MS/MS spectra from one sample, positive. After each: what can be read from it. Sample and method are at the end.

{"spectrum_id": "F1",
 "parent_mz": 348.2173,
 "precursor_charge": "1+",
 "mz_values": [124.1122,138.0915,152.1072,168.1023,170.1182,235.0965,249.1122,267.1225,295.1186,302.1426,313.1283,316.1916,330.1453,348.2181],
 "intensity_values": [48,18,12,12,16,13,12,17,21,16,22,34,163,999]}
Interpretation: Ion formula probably C20H30NO4+. It comes off at 244 s.

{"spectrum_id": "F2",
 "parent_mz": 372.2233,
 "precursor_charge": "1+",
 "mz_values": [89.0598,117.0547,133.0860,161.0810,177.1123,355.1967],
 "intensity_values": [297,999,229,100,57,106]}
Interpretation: [M+NH4]+ of C15H30O9, probably COC(=O)COCCOCCOCCOCCOCCOCCO. It comes off at 245 s.
Possible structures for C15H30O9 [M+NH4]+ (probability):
COC(=O)COCCOCCOCCOCCOCCOCCO, p=73%
O=C(O)CCOCCOCCOCCOCCOCCOCCO, p=5%
not listed, p=22%
Annotated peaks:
355.1967 C15H31O9+ (loss of NH3)
177.1123 C8H17O4+ from *CCOCCOCCOCCO
161.0810 C7H13O4+
133.0860 C6H13O3+ from *CCOCCOCCO
117.0547 C5H9O3+
89.0598 C4H9O2+ from *CCOCCO

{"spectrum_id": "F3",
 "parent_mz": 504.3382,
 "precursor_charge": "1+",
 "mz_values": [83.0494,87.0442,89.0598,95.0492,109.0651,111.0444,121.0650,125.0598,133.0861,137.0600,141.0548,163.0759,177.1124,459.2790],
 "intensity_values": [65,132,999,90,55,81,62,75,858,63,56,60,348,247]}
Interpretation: [M+NH4]+ of C22H46O11; best candidate, uncertain: CCOCCOCCOCCOCCOCCOCCOCCOCCOCCOCCO. Class: Organooxygen compounds. It comes off at 246 s.
Possible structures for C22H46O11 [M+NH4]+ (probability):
CCOCCOCCOCCOCCOCCOCCOCCOCCOCCOCCO, p=59%
OCCOCCOCCOCCOCCCCOCCOCCOCCOCCOCCO, p=3%
not listed, p=38%
Annotated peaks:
459.2790 C20H43O11+ (loss of C2H7N)
177.1124 C8H17O4+
163.0759 C10H11O2+
141.0548 C7H9O3+
137.0600 C8H9O2+
133.0861 C6H13O3+
125.0598 C7H9O2+
121.0650 C8H9O+
111.0444 C6H7O2+
109.0651 C7H9O+
95.0492 C6H7O+
89.0598 C4H9O2+
87.0442 C4H7O2+
83.0494 C5H7O+

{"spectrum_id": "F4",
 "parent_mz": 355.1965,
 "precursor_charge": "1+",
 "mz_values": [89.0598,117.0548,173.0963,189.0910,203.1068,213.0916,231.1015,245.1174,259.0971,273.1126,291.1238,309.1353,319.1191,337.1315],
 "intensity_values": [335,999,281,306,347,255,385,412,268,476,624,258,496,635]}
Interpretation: Ion formula probably C15H31O9+. This ion alone may not settle the call. Some main peaks are unassigned, so the spectrum may be mixed. It comes off at 247 s.

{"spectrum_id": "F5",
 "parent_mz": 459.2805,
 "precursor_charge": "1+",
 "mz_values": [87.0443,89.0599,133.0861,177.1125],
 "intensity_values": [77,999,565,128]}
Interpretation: [M+H]+ of C20H42O11, probably decaethylene glycol, OCCOCCOCCOCCOCCOCCOCCOCCOCCOCCO. It comes off at 246 s.
Possible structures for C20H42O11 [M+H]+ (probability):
decaethylene glycol, OCCOCCOCCOCCOCCOCCOCCOCCOCCOCCO, p=76%
not listed, p=24%
Annotated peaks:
177.1125 C8H17O4+ from *CCOCCOCCOCCO
133.0861 C6H13O3+ from *CCOCCOCCO
89.0599 C4H9O2+ from *CCOCCO
87.0443 C4H7O2+

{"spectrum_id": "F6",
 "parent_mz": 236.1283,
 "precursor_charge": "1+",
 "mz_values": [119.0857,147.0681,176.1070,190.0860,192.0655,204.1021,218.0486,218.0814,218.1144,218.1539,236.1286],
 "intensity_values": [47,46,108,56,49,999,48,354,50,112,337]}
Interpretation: C13H18NO3+; most likely C13H17NO3 as [M+H]+. No structure assigned. It comes off at 247 s.
Annotated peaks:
236.1286 C13H18NO3+ precursor
204.1021 C12H14NO2+ (loss of CH4O)
192.0655 C10H10NO3+ (loss of C3H8)
190.0860 C11H12NO2+ (loss of C2H6O)
176.1070 C11H14NO+ (loss of C2H4O2)
119.0857 C9H11+

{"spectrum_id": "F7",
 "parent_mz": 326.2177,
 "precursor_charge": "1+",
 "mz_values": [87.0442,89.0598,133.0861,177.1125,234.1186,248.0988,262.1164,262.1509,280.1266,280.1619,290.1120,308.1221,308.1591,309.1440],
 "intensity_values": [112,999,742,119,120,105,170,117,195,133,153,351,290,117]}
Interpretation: C14H32NO7+; most likely C14H28O7 as [M+NH4]+. No structure assigned. A better scan would help confirm this. It comes off at 243 s.
Possible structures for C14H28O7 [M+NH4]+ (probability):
CCOCCOCCOCCOCCOCCOC(C)=O, p=11%
CCOC(COCCOCCOCCOC(C)=O)OCC (in silico), p=4%
21-Crown-7, C1COCCOCCOCCOCCOCCOCCO1, p=3%
not listed, p=82%
Annotated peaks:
177.1125 C8H17O4+
133.0861 C6H13O3+
89.0598 C4H9O2+
87.0442 C4H7O2+

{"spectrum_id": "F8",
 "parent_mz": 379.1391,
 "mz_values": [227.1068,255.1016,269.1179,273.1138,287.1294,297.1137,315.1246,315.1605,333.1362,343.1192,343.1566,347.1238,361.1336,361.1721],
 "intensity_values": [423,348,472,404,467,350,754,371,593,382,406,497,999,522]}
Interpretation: Ion formula C19H23O8+; adduct and structure open. It comes off at 248 s.
Annotated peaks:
269.1179 C17H17O3+
255.1016 C16H15O3+
227.1068 C15H15O2+

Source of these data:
Source given for the study: environmental samples
Instrument: Q Exactive
Sample: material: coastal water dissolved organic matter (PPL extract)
Data set: IB Spray-Bio-DOM 2019 - Non-targted Metabolomics from Seaspray-Aerosol and River and Ocean DOM
Tags: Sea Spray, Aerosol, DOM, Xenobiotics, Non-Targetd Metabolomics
